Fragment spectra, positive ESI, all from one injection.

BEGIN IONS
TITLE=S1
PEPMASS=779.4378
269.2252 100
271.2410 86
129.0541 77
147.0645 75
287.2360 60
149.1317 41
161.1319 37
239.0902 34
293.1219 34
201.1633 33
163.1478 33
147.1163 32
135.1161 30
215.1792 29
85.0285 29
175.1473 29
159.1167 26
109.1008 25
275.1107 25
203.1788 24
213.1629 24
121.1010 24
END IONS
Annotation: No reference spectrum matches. No formula scored well. Fragments with one fitting formula: 163.1478 C12H19+, 161.1319 C12H17+, 159.1167 C12H15+, 149.1317 C11H17+, 147.1163 C11H15+, 135.1161 C10H15+, 121.1010 C9H13+, 109.1008 C8H13+, 85.0285 C4H5O2+. Elutes at 300 s.

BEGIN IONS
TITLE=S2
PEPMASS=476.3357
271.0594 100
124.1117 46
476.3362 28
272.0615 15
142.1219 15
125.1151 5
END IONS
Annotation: Ion formula probably C28H46NO5+. A better scan would help confirm this. Much of the strong signal is not assigned to this ion. Elutes at 278 s.

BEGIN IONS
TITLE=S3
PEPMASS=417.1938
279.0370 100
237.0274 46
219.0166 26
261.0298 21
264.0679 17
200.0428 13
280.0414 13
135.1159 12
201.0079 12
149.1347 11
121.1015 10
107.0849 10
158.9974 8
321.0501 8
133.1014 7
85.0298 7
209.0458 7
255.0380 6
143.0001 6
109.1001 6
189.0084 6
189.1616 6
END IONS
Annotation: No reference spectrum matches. No formula scored well. Fragments with one fitting formula: 135.1159 C10H15+, 133.1014 C10H13+, 121.1015 C9H13+, 109.1001 C8H13+, 107.0849 C8H11+. Elutes at 279 s.

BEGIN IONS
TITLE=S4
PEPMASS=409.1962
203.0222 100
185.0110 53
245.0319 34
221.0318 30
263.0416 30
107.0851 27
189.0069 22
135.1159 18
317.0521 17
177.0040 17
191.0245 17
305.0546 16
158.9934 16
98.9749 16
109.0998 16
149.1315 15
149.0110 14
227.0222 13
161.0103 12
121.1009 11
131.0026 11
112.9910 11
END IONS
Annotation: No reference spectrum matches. No formula scored well. Fragments with one fitting formula: 149.1315 C11H17+, 135.1159 C10H15+, 121.1009 C9H13+, 107.0851 C8H11+. Elutes at 294 s.

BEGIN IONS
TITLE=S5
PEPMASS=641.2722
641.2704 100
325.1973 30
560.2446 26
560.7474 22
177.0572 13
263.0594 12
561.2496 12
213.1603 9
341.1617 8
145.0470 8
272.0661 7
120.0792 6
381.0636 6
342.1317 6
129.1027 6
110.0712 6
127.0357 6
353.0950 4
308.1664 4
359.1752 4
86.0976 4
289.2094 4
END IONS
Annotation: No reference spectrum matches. No formula scored well. Fragments with one fitting formula: 129.1027 C6H13N2O+. Elutes at 285 s.

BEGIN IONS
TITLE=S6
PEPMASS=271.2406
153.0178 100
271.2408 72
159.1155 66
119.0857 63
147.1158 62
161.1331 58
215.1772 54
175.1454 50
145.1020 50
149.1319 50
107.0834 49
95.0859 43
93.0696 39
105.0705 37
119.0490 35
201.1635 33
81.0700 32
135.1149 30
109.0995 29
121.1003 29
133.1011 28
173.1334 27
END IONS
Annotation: Composition C20H31+; not identified further. Elutes at 294 s.

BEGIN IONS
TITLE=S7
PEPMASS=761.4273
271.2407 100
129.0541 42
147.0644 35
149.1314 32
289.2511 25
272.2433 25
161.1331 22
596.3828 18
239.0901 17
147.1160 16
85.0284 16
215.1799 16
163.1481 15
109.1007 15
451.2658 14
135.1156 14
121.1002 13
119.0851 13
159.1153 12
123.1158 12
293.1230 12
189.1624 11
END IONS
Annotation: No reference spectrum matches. No formula scored well. Fragments with one fitting formula: 163.1481 C12H19+, 149.1314 C11H17+, 147.1160 C11H15+, 135.1156 C10H15+, 123.1158 C9H15+, 121.1002 C9H13+, 119.0851 C9H11+, 109.1007 C8H13+, 85.0284 C4H5O2+. Elutes at 284 s.

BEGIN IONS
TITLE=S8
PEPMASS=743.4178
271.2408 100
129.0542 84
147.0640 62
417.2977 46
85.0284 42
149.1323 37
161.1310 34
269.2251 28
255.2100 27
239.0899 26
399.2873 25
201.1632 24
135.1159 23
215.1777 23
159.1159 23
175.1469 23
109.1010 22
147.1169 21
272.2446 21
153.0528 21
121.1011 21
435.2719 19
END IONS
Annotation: Likely formula C38H62O14 ([M+H]+, ion C38H63O14+). Elutes at 300 s.
Peaks: 435.2719 = C25H39O6+; 417.2977 = C26H41O4+; 399.2873 = C26H39O3+; 271.2408 = C20H31+; 269.2251 = C20H29+; 255.2100 = C19H27+; 239.0899 = C12H15O5+; 215.1777 = C16H23+; 201.1632 = C15H21+; 175.1469 = C13H19+; 161.1310 = C12H17+; 159.1159 = C12H15+; 149.1323 = C11H17+; 147.1169 = C11H15+; 147.0640 = C6H11O4+; 135.1159 = C10H15+; 129.0542 = C6H9O3+; 121.1011 = C9H13+; 109.1010 = C8H13+; 85.0284 = C4H5O2+

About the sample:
Source given for the study: food metagenome
MS platform: maXis
Method: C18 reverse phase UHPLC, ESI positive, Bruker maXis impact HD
Material: Hot_pepper_sauce
Food category: food_source_plant
Extract: ethanol-water (19:1)
Setting: solid material, frozen
Study: GFOP - Food - Beverage - Data set 1
